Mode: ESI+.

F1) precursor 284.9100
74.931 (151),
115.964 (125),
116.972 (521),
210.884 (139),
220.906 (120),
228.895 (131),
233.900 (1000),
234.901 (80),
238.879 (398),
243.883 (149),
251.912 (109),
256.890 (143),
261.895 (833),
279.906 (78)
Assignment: Reads as inorganic or metal-containing ion. Confidence 0.80. Observed at 8.2 min.

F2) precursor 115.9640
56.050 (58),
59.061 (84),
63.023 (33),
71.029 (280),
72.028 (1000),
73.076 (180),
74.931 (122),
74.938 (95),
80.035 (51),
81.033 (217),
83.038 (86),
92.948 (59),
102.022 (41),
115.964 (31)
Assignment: Reads as nickel adduct ion (NiC2H4NO+). This scan alone may not settle the call. Confidence 0.76. Observed at 8.2 min.

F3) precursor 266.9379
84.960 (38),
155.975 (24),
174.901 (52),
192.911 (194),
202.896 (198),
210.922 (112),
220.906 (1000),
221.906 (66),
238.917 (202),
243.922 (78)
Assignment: Reads as inorganic or metal-containing ion. Confidence 0.80. Observed at 8.3 min.

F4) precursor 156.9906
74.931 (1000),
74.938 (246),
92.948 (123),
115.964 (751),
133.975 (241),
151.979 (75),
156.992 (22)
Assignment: Reads as inorganic or metal-containing ion. Confidence 0.80. Observed at 8.2 min.

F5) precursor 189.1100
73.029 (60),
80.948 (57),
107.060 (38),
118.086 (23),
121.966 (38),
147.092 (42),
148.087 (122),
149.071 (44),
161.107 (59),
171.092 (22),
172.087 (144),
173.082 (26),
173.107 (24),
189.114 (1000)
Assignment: By mass alone: 118.086 C5H12NO2+, 107.060 C6H7N2+. No confident formula. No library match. Observed at 8.2 min.

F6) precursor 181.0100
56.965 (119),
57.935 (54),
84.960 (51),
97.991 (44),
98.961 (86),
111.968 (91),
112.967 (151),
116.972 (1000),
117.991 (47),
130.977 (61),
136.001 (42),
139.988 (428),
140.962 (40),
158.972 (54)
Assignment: Reads as inorganic or metal-containing ion. Confidence 0.80. Observed at 8.2 min.

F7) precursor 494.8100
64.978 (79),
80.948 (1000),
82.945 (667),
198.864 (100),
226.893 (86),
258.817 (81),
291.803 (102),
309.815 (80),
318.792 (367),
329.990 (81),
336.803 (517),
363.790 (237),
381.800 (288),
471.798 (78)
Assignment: Reads as inorganic or metal-containing ion. Confidence 0.80. Observed at 8.2 min.

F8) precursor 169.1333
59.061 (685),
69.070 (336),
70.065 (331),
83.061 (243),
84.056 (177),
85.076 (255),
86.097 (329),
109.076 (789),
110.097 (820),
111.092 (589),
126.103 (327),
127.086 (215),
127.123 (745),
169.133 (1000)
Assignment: Likely formula C9H16N2O ([M+H]+, ion C9H17N2O+). Confidence 0.81. Observed at 8.2 min.
Annotated peaks: 169.133 C9H17N2O+ precursor | 127.123 C7H15N2+ | 127.086 C6H11N2O+ | 111.092 C6H11N2+ | 110.097 C7H12N+ | 109.076 C6H9N2+ | 86.097 C5H12N+ | 85.076 C4H9N2+ | 83.061 C4H7N2+ | 70.065 C4H8N+ | 69.070 C5H9+ | 59.061 C2H7N2+

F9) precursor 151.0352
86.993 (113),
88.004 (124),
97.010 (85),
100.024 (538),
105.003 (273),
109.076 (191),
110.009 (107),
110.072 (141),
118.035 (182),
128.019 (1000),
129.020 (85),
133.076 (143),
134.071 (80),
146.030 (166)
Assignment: Reads as magnesium adduct ion (MgC5H7N2O2+). Confidence 0.81. Observed at 8.2 min.

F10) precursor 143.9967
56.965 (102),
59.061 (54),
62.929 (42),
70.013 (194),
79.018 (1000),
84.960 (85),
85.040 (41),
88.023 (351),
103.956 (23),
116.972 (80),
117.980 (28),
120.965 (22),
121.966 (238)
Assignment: Reads as inorganic or metal-containing ion. This scan alone may not settle the call. Confidence 0.78. Observed at 8.2 min.

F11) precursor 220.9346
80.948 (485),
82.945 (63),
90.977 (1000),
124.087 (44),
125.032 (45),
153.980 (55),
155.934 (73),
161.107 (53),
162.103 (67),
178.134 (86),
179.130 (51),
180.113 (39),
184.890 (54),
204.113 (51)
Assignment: Reads as inorganic or metal-containing ion. Confidence 0.80. Observed at 8.2 min.

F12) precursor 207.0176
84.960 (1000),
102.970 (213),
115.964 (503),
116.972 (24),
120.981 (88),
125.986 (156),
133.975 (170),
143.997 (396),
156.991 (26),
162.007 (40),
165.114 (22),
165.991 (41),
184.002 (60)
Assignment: Reads as inorganic or metal-containing ion. Confidence 0.80. Observed at 8.2 min.

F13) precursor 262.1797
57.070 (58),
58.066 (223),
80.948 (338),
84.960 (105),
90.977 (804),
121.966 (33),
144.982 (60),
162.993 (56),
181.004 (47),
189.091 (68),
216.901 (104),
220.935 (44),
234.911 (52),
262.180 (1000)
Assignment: Tentative composition C16H24NO2+. This scan alone may not settle the call. Some main peaks are unassigned, so the spectrum may be mixed. Observed at 8.2 min.

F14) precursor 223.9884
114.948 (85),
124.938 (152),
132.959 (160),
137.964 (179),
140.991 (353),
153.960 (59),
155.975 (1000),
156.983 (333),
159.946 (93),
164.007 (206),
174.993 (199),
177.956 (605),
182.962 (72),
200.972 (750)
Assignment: Reads as inorganic or metal-containing ion. Confidence 0.80. Observed at 8.2 min.

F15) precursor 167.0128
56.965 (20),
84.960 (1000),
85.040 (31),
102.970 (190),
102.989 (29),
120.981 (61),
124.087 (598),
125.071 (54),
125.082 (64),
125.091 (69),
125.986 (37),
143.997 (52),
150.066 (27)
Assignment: Reads as calcium adduct ion (CaC5H7N2O2+). Confidence 0.89. Observed at 8.2 min.

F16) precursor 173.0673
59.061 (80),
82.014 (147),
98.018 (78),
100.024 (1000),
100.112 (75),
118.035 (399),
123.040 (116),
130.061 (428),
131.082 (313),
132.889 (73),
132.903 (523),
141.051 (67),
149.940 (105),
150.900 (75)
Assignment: Neutral losses: HNCO to 130.061. By mass alone: 59.061 C2H7N2+. No confident formula. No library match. Observed at 8.2 min.

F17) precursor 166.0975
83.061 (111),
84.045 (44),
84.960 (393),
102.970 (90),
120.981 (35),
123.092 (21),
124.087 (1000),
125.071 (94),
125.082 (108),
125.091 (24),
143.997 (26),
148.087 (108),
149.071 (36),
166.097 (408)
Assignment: Tentative composition C8H12N3O+. Confidence 0.68. Observed at 8.2 min.
Ranked candidates for C8H11N3O [M+H]+: N-(4,6-dimethylpyrimidin-2-yl)acetamide, CC(=O)Nc1nc(C)cc(C)n1: 4% | 1-(4,6-dimethyl-1,3,5-triazin-2-yl)propan-2-one, CC(=O)Cc1nc(C)nc(C)n1: 3% | N-(2,6-dimethylpyrimidin-4-yl)acetamide, CC(=O)Nc1cc(C)nc(C)n1 (in silico): 3% | none of these: 90%
Annotated peaks: 166.097 C8H12N3O+ precursor | 148.087 C8H10N3+ | 125.071 C6H9N2O+ | 124.087 C6H10N3+ | 84.045 C4H6NO+ | 83.061 C4H7N2+

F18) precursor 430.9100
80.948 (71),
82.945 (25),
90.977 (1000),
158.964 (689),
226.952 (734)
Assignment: Reads as inorganic or metal-containing ion. Confidence 0.80. Observed at 8.2 min.

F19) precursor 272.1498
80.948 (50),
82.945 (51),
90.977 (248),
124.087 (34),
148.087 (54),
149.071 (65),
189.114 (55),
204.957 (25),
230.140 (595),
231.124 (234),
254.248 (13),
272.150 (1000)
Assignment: Tentative composition C14H18N5O+. Confidence 0.53. Observed at 8.2 min.
Annotated peaks: 272.150 C14H18N5O+ precursor | 231.124 C12H15N4O+ | 230.140 C12H16N5+ | 189.114 C10H13N4+ | 149.071 C8H9N2O+ | 148.087 C8H10N3+ | 124.087 C6H10N3+

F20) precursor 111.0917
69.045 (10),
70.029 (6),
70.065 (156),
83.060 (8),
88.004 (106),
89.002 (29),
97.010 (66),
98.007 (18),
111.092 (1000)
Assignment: Composition C6H11N2+; not identified further. Observed at 8.1 min.

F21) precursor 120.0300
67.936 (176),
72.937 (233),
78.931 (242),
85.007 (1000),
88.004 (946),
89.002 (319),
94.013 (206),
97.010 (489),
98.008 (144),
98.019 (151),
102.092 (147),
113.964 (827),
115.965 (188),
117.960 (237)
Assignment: Neutral losses: CH4O to 88.004. No confident formula. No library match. Observed at 8.3 min.

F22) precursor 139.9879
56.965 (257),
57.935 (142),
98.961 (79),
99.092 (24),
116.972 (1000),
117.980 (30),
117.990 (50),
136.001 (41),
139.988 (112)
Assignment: Reads as nickel adduct ion (NiC4H6N2+). Confidence 0.60. Observed at 8.2 min.

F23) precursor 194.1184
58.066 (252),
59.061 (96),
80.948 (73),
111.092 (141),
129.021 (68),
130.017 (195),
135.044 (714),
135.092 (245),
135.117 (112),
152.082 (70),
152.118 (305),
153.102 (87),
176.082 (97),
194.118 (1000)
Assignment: Composition C11H16NO2+; not identified further. This scan alone may not settle the call. Observed at 8.2 min.

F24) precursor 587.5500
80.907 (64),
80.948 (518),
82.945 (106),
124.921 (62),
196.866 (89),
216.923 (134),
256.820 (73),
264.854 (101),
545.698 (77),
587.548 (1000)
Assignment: Tentative composition C36H72N2NaO2+. Another ion of the same compound would help confirm this. Observed at 8.1 min.

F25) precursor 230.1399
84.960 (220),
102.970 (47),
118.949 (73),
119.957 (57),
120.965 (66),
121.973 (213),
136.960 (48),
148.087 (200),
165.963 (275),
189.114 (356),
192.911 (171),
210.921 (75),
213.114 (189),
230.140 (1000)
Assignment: Tentative composition C12H16N5+. Observed at 8.3 min.

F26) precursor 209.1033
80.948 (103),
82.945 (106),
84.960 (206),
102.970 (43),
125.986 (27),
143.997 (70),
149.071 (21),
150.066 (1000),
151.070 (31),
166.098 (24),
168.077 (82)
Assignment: Tentative composition C9H13N4O2+. This scan alone may not settle the call. Confidence 0.75. Observed at 8.2 min.
Annotated peaks: 168.077 C7H10N3O2+ | 150.066 C7H8N3O+

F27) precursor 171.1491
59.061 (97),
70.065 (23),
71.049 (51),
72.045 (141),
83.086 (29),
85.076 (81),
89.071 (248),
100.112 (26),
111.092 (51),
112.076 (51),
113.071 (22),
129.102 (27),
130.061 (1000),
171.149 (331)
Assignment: Likely formula C9H18N2O ([M+H]+, ion C9H19N2O+). Some main peaks are unassigned, so the spectrum may be mixed. Observed at 8.1 min.

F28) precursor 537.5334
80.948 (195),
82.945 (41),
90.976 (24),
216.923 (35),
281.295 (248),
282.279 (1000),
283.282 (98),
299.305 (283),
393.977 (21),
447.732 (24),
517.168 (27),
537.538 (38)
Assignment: Tentatively N-[2-(hexadecanoylamino)ethyl]hexadecanamide, CCCCCCCCCCCCCCCC(=O)NCCNC(=O)CCCCCCCCCCCCCCC or a related isomer (C34H68N2O2, [M+H]+). This scan alone may not settle the call. Confidence 0.63. Observed at 8.1 min.
Ranked candidates for C34H68N2O2 [M+H]+: N-[2-(hexadecanoylamino)ethyl]hexadecanamide, CCCCCCCCCCCCCCCC(=O)NCCNC(=O)CCCCCCCCCCCCCCC: 63% | 2-hexyl-N-[2-(2-hexyldecanoylamino)ethyl]decanamide, CCCCCCCCC(CCCCCC)C(=O)NCCNC(=O)C(CCCCCC)CCCCCCCC: 3% | none of these: 34%
Annotated peaks: 537.538 C34H69N2O2+ precursor | 299.305 C18H39N2O+ | 282.279 C18H36NO+ | 281.295 C18H37N2+

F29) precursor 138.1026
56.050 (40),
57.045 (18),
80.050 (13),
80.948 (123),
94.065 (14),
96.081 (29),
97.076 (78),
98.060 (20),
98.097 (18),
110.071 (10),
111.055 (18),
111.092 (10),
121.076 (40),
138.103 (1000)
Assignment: Tentative composition C7H12N3+. Confidence 0.80. Observed at 8.1 min.
Annotated peaks: 138.103 C7H12N3+ precursor | 121.076 C7H9N2+ | 111.092 C6H11N2+ | 110.071 C5H8N3+ | 98.097 C6H12N+ | 97.076 C5H9N2+ | 96.081 C6H10N+ | 94.065 C6H8N+ | 80.050 C5H6N+ | 57.045 C2H5N2+ | 56.050 C3H6N+

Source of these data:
Source given for the study: environmental samples
MS platform: Q Exactive
Preparation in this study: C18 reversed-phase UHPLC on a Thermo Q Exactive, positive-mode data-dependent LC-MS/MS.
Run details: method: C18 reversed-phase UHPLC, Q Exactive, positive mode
Dataset: EMP 500 Metabolomics
